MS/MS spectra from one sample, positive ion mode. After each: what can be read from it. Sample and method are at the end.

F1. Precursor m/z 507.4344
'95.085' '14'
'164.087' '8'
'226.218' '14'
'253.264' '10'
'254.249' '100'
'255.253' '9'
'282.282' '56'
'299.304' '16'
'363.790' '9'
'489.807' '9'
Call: No confident formula. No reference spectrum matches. RT 632 s.

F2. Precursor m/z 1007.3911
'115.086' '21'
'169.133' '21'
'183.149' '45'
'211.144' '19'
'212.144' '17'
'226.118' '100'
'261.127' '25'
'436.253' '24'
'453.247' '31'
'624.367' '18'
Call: Low-mass fragments fit 115.086 C5H11N2O+. No confident formula. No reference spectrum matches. RT 316 s.

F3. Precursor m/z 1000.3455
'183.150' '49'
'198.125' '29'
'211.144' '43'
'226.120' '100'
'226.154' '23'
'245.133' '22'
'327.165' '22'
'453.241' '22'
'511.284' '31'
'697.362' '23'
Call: No confident formula. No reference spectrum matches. RT 301 s.

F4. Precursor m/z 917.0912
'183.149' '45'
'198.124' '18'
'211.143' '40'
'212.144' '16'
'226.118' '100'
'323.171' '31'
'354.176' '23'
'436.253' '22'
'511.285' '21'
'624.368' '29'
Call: No confident formula. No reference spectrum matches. RT 301 s.

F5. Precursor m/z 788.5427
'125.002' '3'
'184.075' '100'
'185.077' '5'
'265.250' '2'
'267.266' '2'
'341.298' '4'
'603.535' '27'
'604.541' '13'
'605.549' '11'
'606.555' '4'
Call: The ion is C42H79NO10P+. RT 530 s.

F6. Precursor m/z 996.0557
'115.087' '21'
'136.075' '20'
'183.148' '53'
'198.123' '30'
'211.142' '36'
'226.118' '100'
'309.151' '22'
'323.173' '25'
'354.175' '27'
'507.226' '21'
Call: Low-mass fragments fit 115.087 C5H11N2O+. No confident formula. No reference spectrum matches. RT 300 s.

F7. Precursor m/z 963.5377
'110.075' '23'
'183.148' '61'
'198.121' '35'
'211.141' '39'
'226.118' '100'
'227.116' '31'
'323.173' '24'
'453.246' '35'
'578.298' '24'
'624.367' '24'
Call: No confident formula. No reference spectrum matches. RT 311 s.

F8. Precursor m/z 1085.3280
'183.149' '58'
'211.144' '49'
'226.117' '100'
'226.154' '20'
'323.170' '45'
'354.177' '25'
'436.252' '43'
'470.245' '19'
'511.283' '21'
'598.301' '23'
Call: No confident formula. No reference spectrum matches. RT 302 s.

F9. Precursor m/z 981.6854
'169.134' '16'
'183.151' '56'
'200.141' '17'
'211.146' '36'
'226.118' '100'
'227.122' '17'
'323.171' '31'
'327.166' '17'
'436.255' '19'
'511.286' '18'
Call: Low-mass fragments fit 169.134 C9H17N2O+. No confident formula. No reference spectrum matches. RT 302 s.

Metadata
Source: Homo sapiens
Instrument: maXis
Run details: extract: methanol-water (4:1); clinical group: healthy; material: breast milk; method: positive ESI, C18 RP-UPLC, maXis Impact, 5 uL injection
